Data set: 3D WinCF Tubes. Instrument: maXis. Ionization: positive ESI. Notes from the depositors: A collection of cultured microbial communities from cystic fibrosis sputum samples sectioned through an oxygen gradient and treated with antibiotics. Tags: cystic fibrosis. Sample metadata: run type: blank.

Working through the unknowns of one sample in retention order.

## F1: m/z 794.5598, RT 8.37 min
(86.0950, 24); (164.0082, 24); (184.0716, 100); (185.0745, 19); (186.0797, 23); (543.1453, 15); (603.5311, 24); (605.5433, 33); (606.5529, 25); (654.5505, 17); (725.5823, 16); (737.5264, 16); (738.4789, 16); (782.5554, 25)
Small ions: 86.0950 C5H12N+.

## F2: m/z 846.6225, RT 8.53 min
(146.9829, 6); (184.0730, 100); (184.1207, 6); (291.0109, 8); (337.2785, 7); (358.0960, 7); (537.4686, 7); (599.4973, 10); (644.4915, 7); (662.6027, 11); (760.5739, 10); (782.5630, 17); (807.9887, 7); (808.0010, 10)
Ion formula probably C46H89NO10P+. (p = 0.65).
Assigned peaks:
- 146.9829: C4H4O4P+
- 782.5630: C44H81NO8P+

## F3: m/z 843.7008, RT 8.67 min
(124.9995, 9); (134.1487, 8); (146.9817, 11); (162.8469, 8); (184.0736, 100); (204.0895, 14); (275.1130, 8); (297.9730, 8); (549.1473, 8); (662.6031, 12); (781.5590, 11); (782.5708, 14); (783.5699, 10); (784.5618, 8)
Ion formula probably C48H96N2O7P+. This scan alone may not settle the call. (p = 0.71).
Assigned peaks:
- 124.9995: C2H6O4P+

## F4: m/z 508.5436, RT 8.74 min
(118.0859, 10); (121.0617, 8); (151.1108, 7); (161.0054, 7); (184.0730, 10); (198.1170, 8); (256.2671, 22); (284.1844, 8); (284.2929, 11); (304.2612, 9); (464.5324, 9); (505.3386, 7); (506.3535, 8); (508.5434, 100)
Small ions: 118.0859 C5H12NO2+.

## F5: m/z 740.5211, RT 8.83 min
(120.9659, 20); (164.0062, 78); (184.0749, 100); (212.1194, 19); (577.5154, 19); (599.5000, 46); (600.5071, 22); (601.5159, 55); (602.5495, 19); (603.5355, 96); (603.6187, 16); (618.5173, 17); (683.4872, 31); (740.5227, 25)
Ion formula probably C41H75NO8P+. Class: Glycerophospholipids. (p = 0.74).
Assigned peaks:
- 577.5154: C37H69O4+
- 599.5000: C39H67O4+
- 600.5071: C35H71NO4P+
- 601.5159: C39H69O4+
- 602.5495: C39H72NO3+
- 603.5355: C39H71O4+
- 740.5227: C41H75NO8P+ (precursor)

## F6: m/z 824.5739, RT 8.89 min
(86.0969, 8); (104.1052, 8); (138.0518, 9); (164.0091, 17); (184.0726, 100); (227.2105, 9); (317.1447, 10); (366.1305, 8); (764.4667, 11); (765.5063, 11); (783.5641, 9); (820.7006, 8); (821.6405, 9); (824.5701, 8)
Tentatively the lipid PC 38:4;O2 (C46H84NO10P, [M+H-H2O]+). (p = 0.64).
Assigned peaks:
- 86.0969: C5H12N+
- 164.0091: C4H7NO4P+
- 765.5063: C43H74O9P+
- 824.5701: C46H83NO9P+ (precursor)

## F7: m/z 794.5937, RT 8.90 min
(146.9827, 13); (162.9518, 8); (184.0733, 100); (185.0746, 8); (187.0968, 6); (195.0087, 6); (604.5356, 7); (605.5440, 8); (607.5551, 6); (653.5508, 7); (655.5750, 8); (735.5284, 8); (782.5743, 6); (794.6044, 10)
Ion formula probably C42H85NO10P+. This scan alone may not settle the call. (p = 0.65).
Assigned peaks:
- 146.9827: C4H4O4P+
- 187.0968: C9H15O4+
- 604.5356: C35H75NO4P+
- 653.5508: C36H78O7P+
- 655.5750: C40H80O4P+

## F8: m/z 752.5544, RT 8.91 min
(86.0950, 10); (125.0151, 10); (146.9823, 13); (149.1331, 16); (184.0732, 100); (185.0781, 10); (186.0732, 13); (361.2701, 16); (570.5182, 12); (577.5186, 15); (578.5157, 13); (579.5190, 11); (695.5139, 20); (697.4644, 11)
Ion formula probably C43H79NO7P+.
Assigned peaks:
- 86.0950: C5H12N+
- 146.9823: C4H4O4P+
- 149.1331: C11H17+
- 361.2701: C23H37O3+
- 577.5186: C37H69O4+
- 578.5157: C36H68NO4+

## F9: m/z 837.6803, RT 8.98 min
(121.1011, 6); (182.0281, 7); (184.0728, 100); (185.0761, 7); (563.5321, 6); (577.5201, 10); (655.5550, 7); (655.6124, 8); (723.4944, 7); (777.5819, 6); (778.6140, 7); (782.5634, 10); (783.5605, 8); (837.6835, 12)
Ion C49H94N2O6P+, likely [M+H]+ of C49H93N2O6P; structure open. Class: Sphingolipids. (p = 0.74).
Assigned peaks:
- 121.1011: C9H13+
- 778.6140: C46H85NO6P+
- 837.6835: C49H94N2O6P+ (precursor)

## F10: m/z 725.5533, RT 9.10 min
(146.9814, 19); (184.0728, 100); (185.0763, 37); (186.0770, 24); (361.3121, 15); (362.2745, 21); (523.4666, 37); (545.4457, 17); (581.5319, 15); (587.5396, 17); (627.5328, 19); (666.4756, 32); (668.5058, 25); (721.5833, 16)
Ion formula probably C41H78N2O6P+. This scan alone may not settle the call.

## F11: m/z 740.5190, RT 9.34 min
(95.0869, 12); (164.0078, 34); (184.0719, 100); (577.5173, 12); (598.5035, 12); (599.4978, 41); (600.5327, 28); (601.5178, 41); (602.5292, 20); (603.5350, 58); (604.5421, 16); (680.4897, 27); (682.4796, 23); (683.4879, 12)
Ion formula probably C41H75NO8P+. (p = 0.57).
Assigned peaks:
- 577.5173: C37H69O4+
- 599.4978: C39H67O4+
- 600.5327: C39H70NO3+
- 601.5178: C39H69O4+
- 603.5350: C39H71O4+
- 682.4796: C38H69NO7P+

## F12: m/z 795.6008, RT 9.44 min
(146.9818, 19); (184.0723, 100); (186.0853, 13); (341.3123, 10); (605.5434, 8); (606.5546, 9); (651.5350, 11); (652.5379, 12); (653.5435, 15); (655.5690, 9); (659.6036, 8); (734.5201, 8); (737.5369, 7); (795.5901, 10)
Tentatively the lipid SM 40:5;O3 (C45H83N2O7P, [M+H]+). (p = 0.57).
Assigned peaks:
- 341.3123: C20H41N2O2+
- 652.5379: C39H75NO4P+
- 795.5901: C45H84N2O7P+ (precursor)

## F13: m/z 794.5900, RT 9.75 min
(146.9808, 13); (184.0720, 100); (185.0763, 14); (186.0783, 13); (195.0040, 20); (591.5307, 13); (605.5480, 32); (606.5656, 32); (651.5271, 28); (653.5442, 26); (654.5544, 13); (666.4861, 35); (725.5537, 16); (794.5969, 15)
Ion formula probably C42H85NO10P+. Class: Glycerophospholipids. (p = 0.57).
Assigned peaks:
- 195.0040: C5H8O6P+
- 591.5307: C38H71O4+
- 605.5480: C39H73O4+
- 651.5271: C36H76O7P+
- 653.5442: C36H78O7P+
- 654.5544: C39H77NO4P+
- 794.5969: C42H85NO10P+ (precursor)

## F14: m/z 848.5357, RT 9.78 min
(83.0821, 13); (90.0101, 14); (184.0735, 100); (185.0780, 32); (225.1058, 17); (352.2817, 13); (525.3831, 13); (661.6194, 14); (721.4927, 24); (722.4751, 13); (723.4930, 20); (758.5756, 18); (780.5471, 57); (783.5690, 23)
Ion formula probably C45H80NNaO10P+. Another ion of the same compound would help confirm this. (p = 0.54)

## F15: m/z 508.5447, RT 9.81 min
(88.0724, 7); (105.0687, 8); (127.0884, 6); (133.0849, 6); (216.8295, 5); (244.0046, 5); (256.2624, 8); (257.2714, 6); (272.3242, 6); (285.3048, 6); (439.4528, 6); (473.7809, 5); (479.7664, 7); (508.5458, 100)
Ion formula probably C34H70NO+.
